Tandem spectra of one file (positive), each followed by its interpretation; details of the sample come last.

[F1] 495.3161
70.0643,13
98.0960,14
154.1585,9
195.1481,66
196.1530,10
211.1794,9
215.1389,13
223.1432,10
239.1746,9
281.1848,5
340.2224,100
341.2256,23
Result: Tentative formulas, best first: C23H48N2O7P+ (score 0.14, explains 94%). Low-mass fragments fit 154.1585 C10H20N+, 98.0960 C6H12N+, 70.0643 C4H8N+. Elutes at 8.3 min.

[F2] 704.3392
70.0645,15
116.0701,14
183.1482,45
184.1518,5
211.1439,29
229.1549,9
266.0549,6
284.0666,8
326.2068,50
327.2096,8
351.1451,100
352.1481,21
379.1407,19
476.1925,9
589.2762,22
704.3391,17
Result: Low-mass fragments fit 116.0701 C5H10NO2+, 70.0645 C4H8N+. Elutes at 8.3 min.

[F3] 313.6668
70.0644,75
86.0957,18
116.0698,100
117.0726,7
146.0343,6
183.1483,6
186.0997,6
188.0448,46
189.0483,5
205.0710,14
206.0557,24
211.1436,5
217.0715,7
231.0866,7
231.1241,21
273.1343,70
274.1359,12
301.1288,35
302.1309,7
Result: Low-mass fragments fit 86.0957 C5H12N+, 70.0644 C4H8N+. Elutes at 8.4 min.

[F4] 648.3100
183.1481,6 [C10H19N2O+]
229.1557,6
251.1364,6
297.1336,11
325.1286,5
326.2058,5
348.1904,6
438.1756,8
505.2543,9
551.2582,14
648.3112,100 [C31H43N7NaO7+ precursor]
Result: C31H43N7NaO7+; most likely C31H43N7O7 as [M+Na]+. No structure assigned. Likely class: Polypeptides. Estimated probability 0.88. Elutes at 8.4 min.

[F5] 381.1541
70.0644,12 [C4H8N+]
77.0379,10 [C6H5+]
86.0960,3
105.0327,100 [C7H5O+]
106.0364,5
146.0340,6 [C7H4N3O+]
224.1067,7 [C15H14NO+ (C5H7N3O3 lost)]
231.1236,5 [C12H15N4O+ (C8H6O3 lost)]
321.1593,5
349.1539,4
381.1551,54 [C20H21N4O4+ precursor]
Result: Best ion formula, uncertain: C20H21N4O4+. Estimated probability 0.64. Elutes at 8.7 min.
Candidates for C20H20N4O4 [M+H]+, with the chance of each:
- CCC(C)C(C(=O)O)N(C(=O)c1ccccc1)C(=O)c1cccc(N=[N+]=[N-])c1 (in silico), p=12%
- none of these, p=88%

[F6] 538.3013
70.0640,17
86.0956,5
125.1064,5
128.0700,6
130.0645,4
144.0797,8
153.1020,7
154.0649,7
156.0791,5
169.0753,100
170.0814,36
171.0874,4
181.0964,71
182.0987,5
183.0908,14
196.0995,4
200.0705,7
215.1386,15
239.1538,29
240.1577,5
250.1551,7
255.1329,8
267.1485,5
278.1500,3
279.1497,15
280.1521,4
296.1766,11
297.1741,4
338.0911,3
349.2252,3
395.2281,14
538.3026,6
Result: Low-mass fragments fit 153.1020 C8H13N2O+, 144.0797 C10H10N+, 125.1064 C7H13N2+, 86.0956 C5H12N+, 70.0640 C4H8N+. Elutes at 8.7 min.

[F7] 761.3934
70.0637,6 [C4H8N+]
224.1074,5
229.1540,10
295.1163,4
321.1595,17
322.1620,6
349.1548,18
350.1581,7
461.2733,6
648.3115,17
649.3174,5
759.3735,14
761.3937,100 [C37H54N8NaO8+ precursor]
Result: C37H54N8NaO8+; most likely C37H54N8O8 as [M+Na]+. No structure assigned. Another ion of the same compound would help confirm this. Estimated probability 0.78. Elutes at 8.8 min.

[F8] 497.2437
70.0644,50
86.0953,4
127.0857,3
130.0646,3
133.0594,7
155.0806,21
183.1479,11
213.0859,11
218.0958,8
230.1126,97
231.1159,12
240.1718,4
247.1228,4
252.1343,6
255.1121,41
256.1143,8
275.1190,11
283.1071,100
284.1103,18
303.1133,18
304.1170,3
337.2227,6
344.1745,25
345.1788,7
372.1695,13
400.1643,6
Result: Tentative formulas, best first: C28H37N2O4S+ (score 0.11, explains 97%). Low-mass fragments fit 70.0644 C4H8N+. Elutes at 8.9 min.

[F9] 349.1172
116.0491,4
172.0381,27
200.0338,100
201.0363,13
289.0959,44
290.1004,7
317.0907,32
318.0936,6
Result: Mass differences fit CH4O to 317.0907, C2H4O2 to 289.0959. Elutes at 9.2 min.

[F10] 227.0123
128.0484,3
129.0565,7
130.0647,8 [C9H8N+ (CHCl2N lost)]
155.0592,9
156.0678,100
157.0741,30
164.0255,52 [C9H7ClN+ (CH2ClN lost)]
165.0302,9
166.0230,9
191.0365,83 [C10H8ClN2+ (HCl lost)]
192.0446,82 [C10H9ClN2+•]
193.0361,21
194.0413,13
227.0136,68 [C10H9Cl2N2+ precursor]
Result: C10H9Cl2N2+; most likely C10H8Cl2N2 as [M+H]+. No structure assigned. Estimated probability 0.99. Elutes at 9.3 min.
Candidates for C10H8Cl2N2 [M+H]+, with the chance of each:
- aminopyrrolnitrin, Nc1c(Cl)cccc1-c1c[nH]cc1Cl, p=42%
- none of these, p=58%

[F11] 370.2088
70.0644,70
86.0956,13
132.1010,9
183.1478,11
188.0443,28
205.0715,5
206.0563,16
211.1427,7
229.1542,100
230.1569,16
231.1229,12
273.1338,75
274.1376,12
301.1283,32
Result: Tentative formulas, best first: C21H28N3O3+ (score 0.09, explains 81%). Low-mass fragments fit 86.0956 C5H12N+, 70.0644 C4H8N+. Elutes at 9.3 min.

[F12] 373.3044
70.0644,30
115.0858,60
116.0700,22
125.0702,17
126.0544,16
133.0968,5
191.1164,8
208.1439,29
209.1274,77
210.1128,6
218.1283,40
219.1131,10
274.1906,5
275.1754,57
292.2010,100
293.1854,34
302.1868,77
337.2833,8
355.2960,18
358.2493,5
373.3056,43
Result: Composition C20H41N2O4+; not identified further. This scan alone may not settle the call. Some main peaks are unassigned, so the spectrum may be mixed. Elutes at 9.6 min.

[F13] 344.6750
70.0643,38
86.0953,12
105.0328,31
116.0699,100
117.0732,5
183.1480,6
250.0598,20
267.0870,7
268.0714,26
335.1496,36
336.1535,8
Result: Low-mass fragments fit 116.0699 C5H10NO2+, 86.0953 C5H12N+, 70.0643 C4H8N+. Elutes at 9.7 min.

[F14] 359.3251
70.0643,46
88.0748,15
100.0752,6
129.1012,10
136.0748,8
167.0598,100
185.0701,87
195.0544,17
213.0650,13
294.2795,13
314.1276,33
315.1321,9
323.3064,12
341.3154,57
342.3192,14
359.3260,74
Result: Mass differences fit H2O to 341.3154. Low-mass fragments fit 88.0748 C4H10NO+, 70.0643 C4H8N+. Elutes at 10.3 min.

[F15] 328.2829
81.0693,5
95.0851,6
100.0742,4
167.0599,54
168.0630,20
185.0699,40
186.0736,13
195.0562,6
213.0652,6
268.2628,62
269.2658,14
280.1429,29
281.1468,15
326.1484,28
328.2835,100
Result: Best ion formula, uncertain: C19H38NO3+. This scan alone may not settle the call. Some main peaks are unassigned, so the spectrum may be mixed. Elutes at 10.3 min.

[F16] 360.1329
70.0643,19 [C4H8N+]
88.0746,7
129.1009,5
136.0751,8 [C8H10NO+]
167.0598,100 [C11H7N2+ (C10H11NO3 lost)]
168.0628,13
182.0807,10 [C9H12NO3+ (C12H6N2 lost)]
185.0702,77 [C11H9N2O+ (C10H9NO2 lost)]
186.0739,9
195.0557,15
213.0657,14 [C12H9N2O2+ (C9H9NO lost)]
223.0743,5 [C15H11O2+ (C6H7N3O lost)]
294.2777,6
314.1286,22 [C20H16N3O+ (CH2O2 lost)]
315.1318,7
341.3167,22
360.1338,80 [C21H18N3O3+ precursor]
Result: Likely O=C(NC(Cc1ccccc1)C(=O)O)c1nccc2c1[nH]c1ccccc12 (C21H17N3O3, [M+H]+). Likely class: Carboxylic acids and derivatives. Estimated probability 0.71. Elutes at 10.3 min.
Candidates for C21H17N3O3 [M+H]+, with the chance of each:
- O=C(NC(Cc1ccccc1)C(=O)O)c1nccc2c1[nH]c1ccccc12, p=71%
- O=C(NC(Cc1ccccc1)C(=O)O)c1cc2c(cn1)[nH]c1ccccc12, p=6%
- none of these, p=23%

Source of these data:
Organism or sample type: Burkholderia
Acquired on: impact
Sample metadata: time: 48 h; medium: LB; extract: ethyl acetate
Study: Burkholderia trimethoprim LB
